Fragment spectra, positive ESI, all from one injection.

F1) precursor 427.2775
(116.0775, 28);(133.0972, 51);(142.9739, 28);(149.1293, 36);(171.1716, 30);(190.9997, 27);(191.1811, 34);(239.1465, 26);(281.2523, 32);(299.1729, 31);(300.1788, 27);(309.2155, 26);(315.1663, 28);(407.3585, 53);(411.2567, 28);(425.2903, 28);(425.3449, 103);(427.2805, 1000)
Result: Tentative composition C25H40NaO4+. This ion alone may not settle the call. Eluted at 8.7 min.

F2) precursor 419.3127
(98.9822, 92);(108.0888, 76);(127.1477, 171) <C9H19+>;(149.0222, 1000) <C8H5O3+>;(150.0242, 162);(167.0323, 120) <C8H7O4+>;(171.1329, 92);(172.1407, 78);(217.1578, 314) <C15H21O+>;(255.1950, 154) <C15H27O3+>;(281.2449, 157) <C18H33O2+>;(282.2465, 134);(293.1704, 90) <C17H25O4+>;(293.1964, 76);(401.2120, 162);(417.1856, 151);(417.3198, 115);(419.3107, 101) <C26H43O4+ (precursor)>
Result: Tentative composition C26H43O4+. This scan alone may not settle the call. Eluted at 8.7 min.

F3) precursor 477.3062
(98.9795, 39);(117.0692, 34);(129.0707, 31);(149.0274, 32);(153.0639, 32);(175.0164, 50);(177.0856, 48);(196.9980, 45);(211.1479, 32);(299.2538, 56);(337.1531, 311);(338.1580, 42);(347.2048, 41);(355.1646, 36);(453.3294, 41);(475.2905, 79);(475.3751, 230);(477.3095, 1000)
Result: Ion formula C26H47NaO4P+; adduct and structure open. This scan alone may not settle the call. Eluted at 8.8 min.

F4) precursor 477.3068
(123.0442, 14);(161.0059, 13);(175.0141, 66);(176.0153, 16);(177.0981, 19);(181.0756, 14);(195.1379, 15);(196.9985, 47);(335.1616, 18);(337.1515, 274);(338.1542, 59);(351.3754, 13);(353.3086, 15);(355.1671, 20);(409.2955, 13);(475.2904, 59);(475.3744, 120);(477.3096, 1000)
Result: Ion formula C26H47NaO4P+; adduct and structure open. This scan alone may not settle the call. Eluted at 8.8 min.

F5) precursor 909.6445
(141.1623, 14);(175.0146, 1000) <C6H8O4P+>;(176.0177, 68);(193.0245, 33);(315.1713, 500);(316.1744, 97);(317.1756, 18);(455.3266, 520);(456.3317, 125);(457.3339, 25);(909.6435, 15) <C52H95O8P2+ (precursor)>
Result: Tentative composition C52H95O8P2+. Eluted at 8.8 min.

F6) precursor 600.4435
(129.0536, 189) <C6H9O3+>;(133.0642, 299) <C9H9O+>;(161.0586, 266) <C10H9O2+>;(179.0677, 102) <C10H11O3+>;(189.0533, 233) <C11H9O3+>;(207.0646, 215) <C11H11O4+>;(225.0749, 1000) <C11H13O5+>;(255.1942, 122) <C15H27O3+>;(281.1360, 547) <C15H21O5+>;(299.1479, 898) <C15H23O6+>;(300.1498, 262);(327.2511, 266) <C19H35O4+>;(328.2512, 120);(329.1573, 110) <C16H25O7+>;(411.2729, 959) <C23H39O6+>;(412.2770, 299);(523.3934, 191) <C31H55O6+ loss of C2H7NO2>;(524.4005, 117)
Result: Tentative composition C33H62NO8+. Eluted at 9.0 min.

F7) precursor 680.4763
(251.0461, 288);(307.1028, 96);(308.1483, 90);(327.0778, 366);(328.0817, 133);(337.1052, 204);(365.1338, 285);(383.1421, 681) <C22H24O4P+>;(384.1442, 114);(439.2021, 789) <C26H32O4P+>;(440.2027, 213);(441.2134, 114) <C26H34O4P+>;(495.2643, 261) <C30H40O4P+>;(496.2656, 193);(607.3922, 231) <C38H56O4P+ loss of C4H11N>;(663.4529, 1000) <C42H64O4P+ loss of NH3>;(664.4568, 877);(665.4606, 265)
Result: Tentatively Tris(2,4-di-tert-butylphenyl)phosphate, CC(C)(C)c1ccc(OP(=O)(Oc2ccc(C(C)(C)C)cc2C(C)(C)C)Oc2ccc(C(C)(C)C)cc2C(C)(C)C)c(C(C)(C)C)c1 (C42H63O4P, [M+NH4]+). This scan alone may not settle the call. Eluted at 9.0 min.
Possible structures for C42H63O4P [M+NH4]+ (probability): 61% Tris(2,4-di-tert-butylphenyl)phosphate, CC(C)(C)c1ccc(OP(=O)(Oc2ccc(C(C)(C)C)cc2C(C)(C)C)Oc2ccc(C(C)(C)C)cc2C(C)(C)C)c(C(C)(C)C)c1; 39% none of these

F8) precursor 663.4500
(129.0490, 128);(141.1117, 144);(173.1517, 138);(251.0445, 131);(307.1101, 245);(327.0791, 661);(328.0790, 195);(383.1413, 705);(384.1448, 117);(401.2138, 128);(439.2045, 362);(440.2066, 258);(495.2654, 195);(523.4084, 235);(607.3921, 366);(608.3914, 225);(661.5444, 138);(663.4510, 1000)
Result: Tentative composition C42H64O4P+. Eluted at 9.0 min.

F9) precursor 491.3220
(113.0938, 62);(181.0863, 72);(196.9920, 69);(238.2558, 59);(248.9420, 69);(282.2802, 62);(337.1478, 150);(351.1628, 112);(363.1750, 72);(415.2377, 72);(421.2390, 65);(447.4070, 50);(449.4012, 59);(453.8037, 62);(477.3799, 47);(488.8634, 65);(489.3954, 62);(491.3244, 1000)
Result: Tentative composition C27H49NaO4P+. This ion alone may not settle the call. Eluted at 9.0 min.

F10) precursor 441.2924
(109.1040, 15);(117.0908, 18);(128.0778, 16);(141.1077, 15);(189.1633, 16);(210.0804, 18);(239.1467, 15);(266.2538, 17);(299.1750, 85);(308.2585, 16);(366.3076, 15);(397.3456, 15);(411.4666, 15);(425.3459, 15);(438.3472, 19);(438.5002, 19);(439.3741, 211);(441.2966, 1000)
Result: Tentative composition C26H42NaO4+. This ion alone may not settle the call. Eluted at 9.0 min.

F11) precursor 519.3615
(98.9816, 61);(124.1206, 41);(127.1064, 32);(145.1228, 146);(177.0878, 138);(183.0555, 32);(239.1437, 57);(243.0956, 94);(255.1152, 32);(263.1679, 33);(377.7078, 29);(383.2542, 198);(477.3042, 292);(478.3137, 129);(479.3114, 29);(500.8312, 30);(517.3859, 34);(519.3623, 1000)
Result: Tentative composition C29H52NaO6+. This ion alone may not settle the call. Eluted at 9.0 min.

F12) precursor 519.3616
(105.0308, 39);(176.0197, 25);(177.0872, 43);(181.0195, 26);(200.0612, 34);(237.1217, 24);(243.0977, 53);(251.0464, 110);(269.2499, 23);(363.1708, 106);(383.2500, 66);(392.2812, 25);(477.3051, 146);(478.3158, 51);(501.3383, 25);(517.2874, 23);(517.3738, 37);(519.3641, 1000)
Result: Tentative composition C29H52NaO6+. This ion alone may not settle the call. Eluted at 9.1 min.

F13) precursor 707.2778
(214.1603, 44);(231.1985, 54);(239.1544, 40);(253.8185, 40);(259.2509, 40);(269.2450, 42) <C17H33O2+>;(310.2841, 45);(311.2917, 57);(328.9341, 42);(330.2407, 40);(344.1090, 40);(365.1347, 1000);(366.1414, 189);(367.1451, 51);(671.5195, 47);(703.6270, 116);(704.6406, 42);(705.4724, 64)
Result: Tentatively Di(propylene glycol) dibenzoate, CC(COCC(C)OC(=O)c1ccccc1)OC(=O)c1ccccc1 (C20H22O5, [2M+Na]+). Likely class: Benzene and substituted derivatives. This ion alone may not settle the call. Eluted at 9.2 min.

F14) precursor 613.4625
(101.0588, 81) <C5H9O2+>;(105.0363, 87);(111.0427, 108) <C6H7O2+>;(129.0539, 152) <C6H9O3+>;(177.0893, 65) <C11H13O2+>;(197.1132, 79);(215.1246, 125) <C11H19O4+>;(255.1924, 104) <C15H27O3+>;(309.2743, 63) <C20H37O2+>;(337.0955, 77);(341.2676, 1000) <C20H37O4+>;(343.2718, 94);(359.2675, 71);(411.3474, 83) <C25H47O4+>;(469.3073, 98);(487.3246, 73) <C26H47O8+>;(579.5029, 71);(611.5149, 65)
Result: Tentative composition C35H65O8+. This ion alone may not settle the call. Eluted at 9.2 min.

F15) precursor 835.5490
(117.0913, 43) <C6H13O2+>;(129.0561, 31);(141.1093, 31);(177.0907, 44) <C11H13O2+>;(309.2830, 91);(310.2785, 36);(337.0974, 41);(365.1357, 146);(366.1378, 108);(396.2607, 33);(449.3709, 34);(496.3001, 41);(563.3526, 39);(709.4140, 147) <C36H62NaO12+>;(710.4067, 41);(832.6238, 32);(833.5444, 71);(835.5546, 1000) <C45H80NaO12+ (precursor)>
Result: Tentative composition C45H80NaO12+. This ion alone may not settle the call. Eluted at 9.2 min.

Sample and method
Organism or sample type: Homo sapiens
Instrument: maXis
Study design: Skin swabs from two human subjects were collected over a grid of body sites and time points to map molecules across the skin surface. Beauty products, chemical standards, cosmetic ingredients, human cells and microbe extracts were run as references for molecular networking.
Material: skin swab
Title: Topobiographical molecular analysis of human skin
